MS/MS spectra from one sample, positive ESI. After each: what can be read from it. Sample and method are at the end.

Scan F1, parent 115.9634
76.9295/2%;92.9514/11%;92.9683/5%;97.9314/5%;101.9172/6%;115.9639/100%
Reads as inorganic or metal-containing ion. Elutes at 10.5 min.

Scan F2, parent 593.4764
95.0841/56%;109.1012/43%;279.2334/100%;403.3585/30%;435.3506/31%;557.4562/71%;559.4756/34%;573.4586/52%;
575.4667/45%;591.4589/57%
Best ion formula, uncertain: C36H65O6+. This scan alone may not settle the call. Elutes at 10.5 min.

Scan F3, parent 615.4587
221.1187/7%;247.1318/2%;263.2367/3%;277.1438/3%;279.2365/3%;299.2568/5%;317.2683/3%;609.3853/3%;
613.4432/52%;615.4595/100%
Fragment formulas: 317.2683 C18H37O4+, 299.2568 C18H35O3+, 263.2367 C18H31O+, 247.1318 C15H19O3+. Best ion formula, uncertain: C36H64NaO6+. Elutes at 10.5 min.

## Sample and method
Sample origin: Homo sapiens
Acquired on: maXis 4G
Preparation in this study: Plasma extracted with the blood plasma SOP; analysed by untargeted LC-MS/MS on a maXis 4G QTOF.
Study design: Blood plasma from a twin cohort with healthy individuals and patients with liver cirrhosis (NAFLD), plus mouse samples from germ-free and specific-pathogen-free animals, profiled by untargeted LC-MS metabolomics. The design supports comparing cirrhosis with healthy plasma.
Clinical group: liver cirrhosis
Material: blood plasma
Study: Nobel twin study blood plasma
